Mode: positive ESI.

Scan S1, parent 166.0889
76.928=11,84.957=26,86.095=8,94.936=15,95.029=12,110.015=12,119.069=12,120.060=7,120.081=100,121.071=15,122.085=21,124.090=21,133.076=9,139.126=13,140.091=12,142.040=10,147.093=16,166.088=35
Low-mass fragments fit 86.095 C5H12N+. No confident formula. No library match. Eluted at 276 s.

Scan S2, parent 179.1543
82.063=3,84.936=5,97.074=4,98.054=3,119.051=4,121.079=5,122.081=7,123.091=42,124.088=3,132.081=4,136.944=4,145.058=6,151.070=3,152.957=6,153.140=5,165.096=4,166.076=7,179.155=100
C11H19N2+; most likely C11H18N2 as [M+H]+. No structure assigned. Confidence 0.81. Eluted at 219 s.
Ranked candidates for C11H18N2 [M+H]+: Cc1cnc(C)c(CCC(C)C)n1 17%; 2,3-dimethyl-5-(2-methylbutyl)pyrazine, CCC(C)Cc1cnc(C)c(C)n1 7%; 2,5-Dimethyl-3-(2-methylbutyl)pyrazine, CCC(C)Cc1nc(C)cnc1C 6%; other 70%
Peak assignments: m/z 123.091 C7H11N2+ (loss of C4H8); m/z 153.140 C9H17N2+ (loss of C2H2); m/z 179.155 C11H19N2+ precursor

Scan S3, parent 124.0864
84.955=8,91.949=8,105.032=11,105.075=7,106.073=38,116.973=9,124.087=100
The ion is C6H10N3+. A better scan would help confirm this. Eluted at 264 s.

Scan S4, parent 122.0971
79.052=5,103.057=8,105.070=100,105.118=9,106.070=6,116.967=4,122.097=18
The ion is C8H12N+. Likely class: Benzene and substituted derivatives. A better scan would help confirm this. Confidence 0.98. Eluted at 392 s.
Peak assignments: m/z 105.070 C8H9+ (loss of NH3); m/z 122.097 C8H12N+ precursor

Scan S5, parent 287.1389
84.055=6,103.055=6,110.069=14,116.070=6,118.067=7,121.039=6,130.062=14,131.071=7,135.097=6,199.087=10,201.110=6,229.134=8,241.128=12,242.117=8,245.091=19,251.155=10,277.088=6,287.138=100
C16H19N2O3+; most likely C16H18N2O3 as [M+H]+. No structure assigned. Eluted at 219 s.

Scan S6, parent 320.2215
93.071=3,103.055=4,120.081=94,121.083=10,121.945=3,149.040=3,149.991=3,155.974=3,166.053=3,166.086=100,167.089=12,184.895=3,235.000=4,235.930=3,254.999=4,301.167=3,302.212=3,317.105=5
[M+H]+ of C19H29NO3; a weak lead is Phe-C10:0, CCCCCCCCCC(=O)NC(Cc1ccccc1)C(=O)O or something close to it. A better scan would help confirm this. Confidence 0.54. Eluted at 275 s.
Ranked candidates for C19H29NO3 [M+H]+: Phe-C10:0, CCCCCCCCCC(=O)NC(Cc1ccccc1)C(=O)O 19%; 2-(3,7-dimethyloctanoylamino)-3-phenylpropanoic acid, CC(C)CCCC(C)CC(=O)NC(Cc1ccccc1)C(=O)O 10%; other 71%
Peak assignments: m/z 103.055 C8H7+; m/z 120.081 C8H10N+; m/z 166.086 C9H12NO2+

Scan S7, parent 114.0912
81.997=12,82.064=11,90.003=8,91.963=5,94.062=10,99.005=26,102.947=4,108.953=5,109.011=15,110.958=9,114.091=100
C6H12NO+; most likely C6H11NO as [M+H]+. No structure assigned. Eluted at 501 s.

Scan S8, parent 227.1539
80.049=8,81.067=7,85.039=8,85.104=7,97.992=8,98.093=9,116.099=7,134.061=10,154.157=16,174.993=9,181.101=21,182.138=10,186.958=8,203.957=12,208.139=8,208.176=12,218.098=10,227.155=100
Ion formula probably C15H19N2+. A better scan would help confirm this. Eluted at 236 s.

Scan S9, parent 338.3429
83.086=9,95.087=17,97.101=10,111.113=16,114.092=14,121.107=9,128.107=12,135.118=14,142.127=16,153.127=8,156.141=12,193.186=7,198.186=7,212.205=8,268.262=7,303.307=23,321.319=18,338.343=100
A weak lead: FA 22:1 amide, C22H43NO, [M+H]+. Confidence 0.58. Eluted at 472 s.
Peak assignments: m/z 83.086 C6H11+; m/z 95.087 C7H11+; m/z 97.101 C7H13+; m/z 114.092 C6H12NO+; m/z 128.107 C7H14NO+; m/z 135.118 C10H15+; m/z 153.127 C10H17O+; m/z 198.186 C12H24NO+; m/z 268.262 C17H34NO+ (loss of C5H10); m/z 303.307 C22H39+ (loss of H2O + NH3); m/z 321.319 C22H41O+ (loss of NH3); m/z 338.343 C22H44NO+ precursor

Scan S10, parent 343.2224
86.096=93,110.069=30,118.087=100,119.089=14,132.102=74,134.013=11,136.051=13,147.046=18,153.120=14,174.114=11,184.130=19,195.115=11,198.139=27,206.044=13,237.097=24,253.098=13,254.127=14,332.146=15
Ion formula probably C17H31N2O5+. A better scan would help confirm this. Confidence 0.85. Eluted at 213 s.
Peak assignments: m/z 86.096 C5H12N+; m/z 118.087 C5H12NO2+; m/z 132.102 C6H14NO2+; m/z 195.115 C15H15+

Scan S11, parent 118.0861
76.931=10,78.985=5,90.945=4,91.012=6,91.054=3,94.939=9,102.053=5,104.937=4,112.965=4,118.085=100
Ion formula probably C5H12NO2+. Eluted at 326 s.

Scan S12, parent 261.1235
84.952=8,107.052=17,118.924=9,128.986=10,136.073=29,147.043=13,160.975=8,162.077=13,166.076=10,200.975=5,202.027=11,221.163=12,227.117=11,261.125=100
Ion formula probably C14H17N2O3+. Eluted at 238 s.

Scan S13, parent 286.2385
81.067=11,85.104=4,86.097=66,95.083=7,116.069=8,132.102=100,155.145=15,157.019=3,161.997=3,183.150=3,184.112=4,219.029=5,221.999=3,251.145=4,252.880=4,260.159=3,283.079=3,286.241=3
[M+H]+ of C16H31NO3; a weak lead is Leu-C10:0, CCCCCCCCCC(=O)NC(CC(C)C)C(=O)O or something close to it. A better scan would help confirm this. Confidence 0.54. Eluted at 272 s.
Ranked candidates for C16H31NO3 [M+H]+: Leu-C10:0, CCCCCCCCCC(=O)NC(CC(C)C)C(=O)O 25%; 2-(decanoylamino)hexanoic acid, CCCCCCCCCC(=O)NC(CCCC)C(=O)O 13%; 2-(decanoylamino)-3-methylpentanoic acid, CCCCCCCCCC(=O)NC(C(=O)O)C(C)CC (in silico) 4%; other 58%
Peak assignments: m/z 86.097 C5H12N+; m/z 116.069 C5H10NO2+; m/z 132.102 C6H14NO2+

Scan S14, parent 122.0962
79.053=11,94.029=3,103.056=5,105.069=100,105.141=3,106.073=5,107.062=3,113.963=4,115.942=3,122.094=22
The ion is C8H12N+. Likely class: Benzene and substituted derivatives. A better scan would help confirm this. Confidence 0.98. Eluted at 285 s.
Peak assignments: m/z 79.053 C6H7+ (loss of C2H5N); m/z 105.069 C8H9+ (loss of NH3)

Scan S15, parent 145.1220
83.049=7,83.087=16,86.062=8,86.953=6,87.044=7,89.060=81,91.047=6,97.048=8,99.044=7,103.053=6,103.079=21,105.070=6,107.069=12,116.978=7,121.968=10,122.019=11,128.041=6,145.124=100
C8H17O2+; most likely C8H16O2 as [M+H]+. No structure assigned. Confidence 0.89. Eluted at 211 s.
Ranked candidates for C8H16O2 [M+H]+: octanoate, CCCCCCCC(=O)O 38%; Methyl heptanoate, CCCCCCC(=O)OC 9%; Isobutyl butyrate, CCCC(=O)OCC(C)C 8%; other 45%
Peak assignments: m/z 83.049 C5H7O+ (loss of C3H10O); m/z 83.087 C6H11+ (loss of C2H6O2); m/z 87.044 C4H7O2+ (loss of C4H10); m/z 145.124 C8H17O2+ precursor

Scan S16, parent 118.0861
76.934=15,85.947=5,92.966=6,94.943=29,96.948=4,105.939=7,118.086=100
Ion formula probably C5H12NO2+. Eluted at 422 s.

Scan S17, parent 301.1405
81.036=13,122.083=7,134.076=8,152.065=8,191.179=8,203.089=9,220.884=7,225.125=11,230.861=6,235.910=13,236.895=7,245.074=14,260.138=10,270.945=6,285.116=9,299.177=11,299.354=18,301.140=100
Ion formula probably C16H22NaO4+. A better scan would help confirm this. Eluted at 310 s.

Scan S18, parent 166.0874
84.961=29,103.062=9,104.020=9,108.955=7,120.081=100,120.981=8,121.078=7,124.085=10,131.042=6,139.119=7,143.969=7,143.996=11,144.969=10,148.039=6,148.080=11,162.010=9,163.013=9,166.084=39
C9H12NO2+; most likely C9H11NO2 as [M+H]+. No structure assigned. Confidence 0.89. Eluted at 248 s.
Peak assignments: m/z 120.081 C8H10N+ (loss of CH2O2)

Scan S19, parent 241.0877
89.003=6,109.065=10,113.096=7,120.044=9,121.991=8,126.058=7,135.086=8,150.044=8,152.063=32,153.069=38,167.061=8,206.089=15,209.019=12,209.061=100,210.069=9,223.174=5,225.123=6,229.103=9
[M+H]+ of C15H12O3, probably Methyl 2-benzoylbenzoate, COC(=O)c1ccccc1C(=O)c1ccccc1. Likely class: Benzene and substituted derivatives. A better scan would help confirm this. Confidence 0.72. Eluted at 222 s.
Ranked candidates for C15H12O3 [M+H]+: Methyl 2-benzoylbenzoate, COC(=O)c1ccccc1C(=O)c1ccccc1 72%; other 28%
Peak assignments: m/z 109.065 C7H9O+; m/z 153.069 C12H9+ (loss of C3H4O3); m/z 209.061 C14H9O2+ (loss of CH4O)

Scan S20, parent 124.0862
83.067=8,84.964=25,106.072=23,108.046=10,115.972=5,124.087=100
Ion formula probably C6H10N3+. A better scan would help confirm this. Eluted at 304 s.

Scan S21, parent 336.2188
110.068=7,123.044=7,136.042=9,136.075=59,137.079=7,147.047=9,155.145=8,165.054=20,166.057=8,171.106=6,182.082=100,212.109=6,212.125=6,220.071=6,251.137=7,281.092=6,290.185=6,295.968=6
[M+H]+ of C19H29NO4; probably C10:0 N-Acyl Tyrosine, CCCCCCCCCC(=O)NC(Cc1ccc(O)cc1)C(=O)O or a near isomer. Likely class: Carboxylic acids and derivatives. Confidence 0.75. Eluted at 229 s.
Ranked candidates for C19H29NO4 [M+H]+: C10:0 N-Acyl Tyrosine, CCCCCCCCCC(=O)NC(Cc1ccc(O)cc1)C(=O)O 43%; other 57%
Peak assignments: m/z 123.044 C7H7O2+; m/z 136.075 C8H10NO+; m/z 165.054 C9H9O3+; m/z 182.082 C9H12NO3+

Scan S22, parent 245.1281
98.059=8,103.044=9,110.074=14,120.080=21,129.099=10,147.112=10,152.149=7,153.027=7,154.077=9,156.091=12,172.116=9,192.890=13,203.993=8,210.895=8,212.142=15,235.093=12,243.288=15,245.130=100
The ion is C14H17N2O2+. A better scan would help confirm this. Eluted at 285 s.

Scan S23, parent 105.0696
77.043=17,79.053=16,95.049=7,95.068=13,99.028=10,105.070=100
The ion is C8H9+. Eluted at 298 s.

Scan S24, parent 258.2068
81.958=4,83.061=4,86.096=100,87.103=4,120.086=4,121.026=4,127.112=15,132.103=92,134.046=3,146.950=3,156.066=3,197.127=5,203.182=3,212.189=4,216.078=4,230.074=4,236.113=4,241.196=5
C14H28NO3+; most likely C14H27NO3 as [M+H]+. No structure assigned. Likely class: Carboxylic acids and derivatives. A better scan would help confirm this. Confidence 0.85. Eluted at 227 s.
Ranked candidates for C14H27NO3 [M+H]+: Leu-C8:0, CCCCCCCC(=O)NC(CC(C)C)C(=O)O 12%; other 88%
Peak assignments: m/z 86.096 C5H12N+; m/z 127.112 C8H15O+; m/z 132.103 C6H14NO2+

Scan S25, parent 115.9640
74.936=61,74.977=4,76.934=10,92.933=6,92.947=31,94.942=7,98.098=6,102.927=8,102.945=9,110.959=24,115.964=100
Reads as inorganic or metal-containing ion. Confidence 0.80. Eluted at 431 s.

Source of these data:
Species named by the depositors: Escherichia coli
Instrument: maXis 4G
Preparation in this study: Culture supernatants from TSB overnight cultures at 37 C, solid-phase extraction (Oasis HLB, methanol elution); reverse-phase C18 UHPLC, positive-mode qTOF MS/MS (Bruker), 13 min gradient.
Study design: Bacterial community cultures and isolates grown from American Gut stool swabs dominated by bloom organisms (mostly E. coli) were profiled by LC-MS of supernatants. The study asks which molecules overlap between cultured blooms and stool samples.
Extract: solid-phase extraction, methanol eluate
Material: culture supernatant
Medium: tryptic soy broth
Study: AMG Bloom Attack
Accession: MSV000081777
